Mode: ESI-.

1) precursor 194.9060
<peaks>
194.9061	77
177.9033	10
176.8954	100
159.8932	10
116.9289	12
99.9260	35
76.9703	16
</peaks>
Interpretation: Likely inorganic or metal-containing ion. (p = 0.80). Elutes at 859 s. CE 77.

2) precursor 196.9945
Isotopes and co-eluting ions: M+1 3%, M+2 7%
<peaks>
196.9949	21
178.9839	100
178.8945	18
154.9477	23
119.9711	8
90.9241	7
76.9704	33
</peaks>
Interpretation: Likely inorganic or metal-containing ion. (p = 0.80). Elutes at 859 s. CE 77.

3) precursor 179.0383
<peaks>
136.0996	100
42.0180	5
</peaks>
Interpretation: Ion formula probably C6H11O4S-. This ion alone may not settle the call. Some main peaks are unassigned, so the spectrum may be mixed. The spectrum may be mixed. Elutes at 859 s. CE 77.

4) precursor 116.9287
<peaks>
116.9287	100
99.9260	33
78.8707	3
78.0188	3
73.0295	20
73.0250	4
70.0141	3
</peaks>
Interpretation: Likely inorganic or metal-containing ion. This scan alone may not settle the call. (p = 0.78). Elutes at 860 s. CE 77.

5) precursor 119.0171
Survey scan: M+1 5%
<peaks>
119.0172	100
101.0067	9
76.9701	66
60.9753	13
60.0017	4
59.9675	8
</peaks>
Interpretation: Ion formula probably C4H7O2S-. Class: Sulfonyls. (p = 0.51). Elutes at 860 s. CE 77.
Peak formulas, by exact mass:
  119.0172 C4H7O2S- precursor
  101.0067 C4H5OS-
  76.9701 CHO2S-
  60.9753 CHOS-

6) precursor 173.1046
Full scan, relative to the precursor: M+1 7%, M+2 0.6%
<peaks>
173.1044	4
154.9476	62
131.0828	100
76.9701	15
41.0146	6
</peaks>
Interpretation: [M-H]- of C6H14N4O2, probably Arginine, NC(N)=NCCCC(N)C(=O)O. Class: Carboxylic acids and derivatives. (p = 0.79). Elutes at 860 s. CE 77.
Peak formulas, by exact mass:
  173.1044 C6H13N4O2- precursor
  131.0828 C5H11N2O2-
Ranked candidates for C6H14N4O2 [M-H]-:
  Arginine, NC(N)=NCCCC(N)C(=O)O, p=0.79
  not listed, p=0.21

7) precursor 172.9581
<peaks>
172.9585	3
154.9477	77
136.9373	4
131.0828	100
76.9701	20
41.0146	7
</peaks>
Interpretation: Composition C2H5O5S2-; not identified further. This scan alone may not settle the call. Some main peaks are unassigned, so the spectrum may be mixed. The spectrum may be mixed. Elutes at 862 s. CE 77.

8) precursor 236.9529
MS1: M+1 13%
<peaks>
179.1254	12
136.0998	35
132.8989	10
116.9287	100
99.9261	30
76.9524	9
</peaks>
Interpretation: Likely inorganic or metal-containing ion. This scan alone may not settle the call. (p = 0.78). Elutes at 862 s. CE 77.

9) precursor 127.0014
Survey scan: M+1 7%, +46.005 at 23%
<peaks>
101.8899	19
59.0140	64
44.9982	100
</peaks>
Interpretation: Likely salt cluster ion: C3H4O4Na-. This scan alone may not settle the call. (p = 0.95). Elutes at 862 s. CE 77.

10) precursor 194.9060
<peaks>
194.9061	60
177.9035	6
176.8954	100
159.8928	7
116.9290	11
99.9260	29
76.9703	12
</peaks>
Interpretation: Likely inorganic or metal-containing ion. (p = 0.80). Elutes at 862 s. CE 77.

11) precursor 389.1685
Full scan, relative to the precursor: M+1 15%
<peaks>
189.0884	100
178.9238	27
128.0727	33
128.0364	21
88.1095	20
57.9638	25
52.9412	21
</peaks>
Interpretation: [M-H]- of C15H26N4O8; probably alanyl-gamma-glutamyl-meso-diaminopimelic acid, CC(N)C(=O)NC(CCC(=O)NC(CCCC(N)C(=O)O)C(=O)O)C(=O)O or a near isomer. This scan alone may not settle the call. (p = 0.70). Elutes at 862 s. CE 77.
Peak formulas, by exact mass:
  189.0884 C7H13N2O4-
  128.0727 C6H10NO2-
Ranked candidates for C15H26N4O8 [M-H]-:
  alanyl-gamma-glutamyl-meso-diaminopimelic acid, CC(N)C(=O)NC(CCC(=O)NC(CCCC(N)C(=O)O)C(=O)O)C(=O)O, p=0.70
  CC(N)C(=O)NC(CCC(=O)O)C(=O)NC(CCCC(N)C(=O)O)C(=O)O, p=0.05
  not listed, p=0.25

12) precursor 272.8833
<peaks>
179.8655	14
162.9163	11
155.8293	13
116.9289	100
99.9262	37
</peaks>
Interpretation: Likely inorganic or metal-containing ion. (p = 0.65). Elutes at 862 s. CE 77.

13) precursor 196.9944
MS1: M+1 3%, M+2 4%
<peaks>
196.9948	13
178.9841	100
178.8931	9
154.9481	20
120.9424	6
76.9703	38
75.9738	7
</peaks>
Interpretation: Likely inorganic or metal-containing ion. (p = 0.80). Elutes at 863 s. CE 77.

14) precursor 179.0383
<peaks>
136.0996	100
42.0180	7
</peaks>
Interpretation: Ion formula probably C6H11O4S-. This ion alone may not settle the call. Some main peaks are unassigned, so the spectrum may be mixed. The spectrum may be mixed. Elutes at 863 s. CE 77.

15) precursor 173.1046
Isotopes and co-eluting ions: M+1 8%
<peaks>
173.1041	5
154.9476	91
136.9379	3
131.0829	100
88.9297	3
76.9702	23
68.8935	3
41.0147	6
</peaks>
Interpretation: [M-H]- of C6H14N4O2, probably Arginine, NC(N)=NCCCC(N)C(=O)O. Some main peaks are unassigned, so the spectrum may be mixed. Elutes at 863 s. CE 77.

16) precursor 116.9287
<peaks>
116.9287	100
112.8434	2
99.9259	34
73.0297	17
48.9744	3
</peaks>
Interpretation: Likely inorganic or metal-containing ion. (p = 0.65). Elutes at 863 s. CE 77.

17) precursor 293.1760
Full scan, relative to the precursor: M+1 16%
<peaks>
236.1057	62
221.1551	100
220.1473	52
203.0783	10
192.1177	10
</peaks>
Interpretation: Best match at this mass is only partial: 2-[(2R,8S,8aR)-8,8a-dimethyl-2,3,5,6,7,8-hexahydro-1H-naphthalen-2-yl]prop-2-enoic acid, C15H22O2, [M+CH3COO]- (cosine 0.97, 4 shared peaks). Formula candidates: C17H25O4- 0.87. Elutes at 864 s. CE 77.

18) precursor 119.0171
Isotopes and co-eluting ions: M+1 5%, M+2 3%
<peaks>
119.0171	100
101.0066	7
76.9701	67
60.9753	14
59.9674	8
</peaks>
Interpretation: Ion formula probably C4H7O2S-. Class: Sulfonyls. (p = 0.51). Elutes at 864 s. CE 77.
Peak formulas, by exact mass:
  119.0171 C4H7O2S- precursor
  101.0066 C4H5OS-
  76.9701 CHO2S-
  60.9753 CHOS-

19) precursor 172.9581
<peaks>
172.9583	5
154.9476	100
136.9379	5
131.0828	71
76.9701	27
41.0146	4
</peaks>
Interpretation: Composition C2H5O5S2-; not identified further. This scan alone may not settle the call. (p = 0.92) The spectrum may be mixed. Elutes at 865 s. CE 77.
Peak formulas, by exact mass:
  172.9583 C2H5O5S2- precursor
  154.9476 C2H3O4S2-
  136.9379 C2HO3S2-
  76.9701 CHO2S-

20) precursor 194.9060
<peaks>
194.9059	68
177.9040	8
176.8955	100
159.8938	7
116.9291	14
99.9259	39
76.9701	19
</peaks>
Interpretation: Likely inorganic or metal-containing ion. (p = 0.80). Elutes at 865 s. CE 77.

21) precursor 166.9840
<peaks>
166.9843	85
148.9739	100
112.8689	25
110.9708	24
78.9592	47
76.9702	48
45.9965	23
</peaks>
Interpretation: Composition C4H7O3S2-; not identified further. This scan alone may not settle the call. (p = 0.94). Elutes at 866 s. CE 77.
Peak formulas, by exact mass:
  166.9843 C4H7O3S2- precursor
  148.9739 C4H5O2S2-
  76.9702 CHO2S-
Ranked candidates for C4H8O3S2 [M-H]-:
  2,3-bis(sulfanyl)oxolane-2,4-diol, OC1COC(O)(S)C1S, p=0.06
  CSS(=O)(=O)C=CCO (in silico), p=0.06
  not listed, p=0.88

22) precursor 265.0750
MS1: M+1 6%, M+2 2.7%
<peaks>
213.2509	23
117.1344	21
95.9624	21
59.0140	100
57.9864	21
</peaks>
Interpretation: Ion formula probably C10H17O6S-. This scan alone may not settle the call. (p = 0.88). Elutes at 866 s. CE 77.
Peak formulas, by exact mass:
  59.0140 C2H3O2-

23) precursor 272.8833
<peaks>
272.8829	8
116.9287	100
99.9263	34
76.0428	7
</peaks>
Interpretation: Likely inorganic or metal-containing ion. This scan alone may not settle the call. (p = 0.78). Elutes at 866 s. CE 77.

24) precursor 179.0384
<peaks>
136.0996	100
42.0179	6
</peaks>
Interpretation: Ion formula probably C6H11O4S-. This ion alone may not settle the call. Some main peaks are unassigned, so the spectrum may be mixed. The spectrum may be mixed. Elutes at 867 s. CE 77.

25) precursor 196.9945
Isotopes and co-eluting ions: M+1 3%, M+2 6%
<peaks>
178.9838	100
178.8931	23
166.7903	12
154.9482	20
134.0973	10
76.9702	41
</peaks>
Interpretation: Likely inorganic or metal-containing ion. (p = 0.80). Elutes at 867 s. CE 77.

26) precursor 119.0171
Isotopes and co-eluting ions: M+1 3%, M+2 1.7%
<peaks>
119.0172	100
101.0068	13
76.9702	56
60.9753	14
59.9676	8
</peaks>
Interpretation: Ion formula probably C4H7O2S-. Class: Sulfonyls. (p = 0.51). Elutes at 867 s. CE 77.
Peak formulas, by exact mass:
  119.0172 C4H7O2S- precursor
  101.0068 C4H5OS-
  76.9702 CHO2S-
  60.9753 CHOS-

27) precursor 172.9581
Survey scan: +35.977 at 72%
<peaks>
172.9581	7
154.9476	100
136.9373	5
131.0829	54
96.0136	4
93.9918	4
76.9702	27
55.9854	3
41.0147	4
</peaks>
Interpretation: Composition C2H5O5S2-; not identified further. This scan alone may not settle the call. (p = 0.92). Elutes at 868 s. CE 77.
Peak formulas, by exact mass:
  172.9581 C2H5O5S2- precursor
  154.9476 C2H3O4S2-
  136.9373 C2HO3S2-
  76.9702 CHO2S-

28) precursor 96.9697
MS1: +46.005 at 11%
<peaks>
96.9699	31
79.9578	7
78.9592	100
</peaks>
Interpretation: Ion formula probably CH2ClO3-. This scan alone may not settle the call. (p = 0.89). Elutes at 868 s. CE 77.
Peak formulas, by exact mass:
  96.9699 CH2ClO3- precursor
  78.9592 CClO2-
Ranked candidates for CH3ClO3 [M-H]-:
  chloromethanetriol, OC(O)(O)Cl, p=0.21
  not listed, p=0.79

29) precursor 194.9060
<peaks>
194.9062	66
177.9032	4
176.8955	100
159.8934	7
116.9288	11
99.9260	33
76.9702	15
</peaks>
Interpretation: Likely inorganic or metal-containing ion. (p = 0.80). Elutes at 868 s. CE 77.

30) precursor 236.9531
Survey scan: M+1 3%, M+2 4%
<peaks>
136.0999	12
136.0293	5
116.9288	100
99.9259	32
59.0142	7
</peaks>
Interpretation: Likely inorganic or metal-containing ion. This scan alone may not settle the call. (p = 0.78). Elutes at 869 s. CE 77.

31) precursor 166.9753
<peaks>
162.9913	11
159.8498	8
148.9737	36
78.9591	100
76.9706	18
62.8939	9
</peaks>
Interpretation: Ion C3H4O6P-, likely [M-H]- of C3H5O6P; structure open. This scan alone may not settle the call. (p = 0.87) The spectrum may be mixed. Elutes at 869 s. CE 77.
Peak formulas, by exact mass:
  78.9591 O3P-
Ranked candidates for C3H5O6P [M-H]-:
  Phosphoenolpyruvate, C=C(OP(=O)(O)O)C(=O)O, p=0.27
  Phosphonopyruvate, O=C(O)C(=O)CP(=O)(O)O, p=0.03
  not listed, p=0.70

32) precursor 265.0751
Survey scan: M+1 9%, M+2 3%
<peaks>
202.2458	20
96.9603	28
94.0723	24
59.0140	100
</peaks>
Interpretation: Ion formula probably C10H17O6S-. (p = 0.83). Elutes at 870 s. CE 77.
Peak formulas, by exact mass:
  96.9603 HO4S-
  59.0140 C2H3O2-

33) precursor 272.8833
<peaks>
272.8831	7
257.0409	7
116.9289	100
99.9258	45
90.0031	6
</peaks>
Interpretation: Likely inorganic or metal-containing ion. (p = 0.65). Elutes at 870 s. CE 77.

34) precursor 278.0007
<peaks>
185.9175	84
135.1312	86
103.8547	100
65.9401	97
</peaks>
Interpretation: Likely inorganic or metal-containing ion. (p = 0.65). Elutes at 870 s. CE 77.

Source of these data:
Species: Escherichia coli
Acquired on: Thermo Orbitrap Exploris 240
Preparation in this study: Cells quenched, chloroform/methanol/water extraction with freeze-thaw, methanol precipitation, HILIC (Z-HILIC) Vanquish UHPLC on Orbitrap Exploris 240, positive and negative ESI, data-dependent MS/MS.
Treatment: untreated growth control
Time: 4 h
Material: bacterial cell pellet
Strain: clinical isolate
Data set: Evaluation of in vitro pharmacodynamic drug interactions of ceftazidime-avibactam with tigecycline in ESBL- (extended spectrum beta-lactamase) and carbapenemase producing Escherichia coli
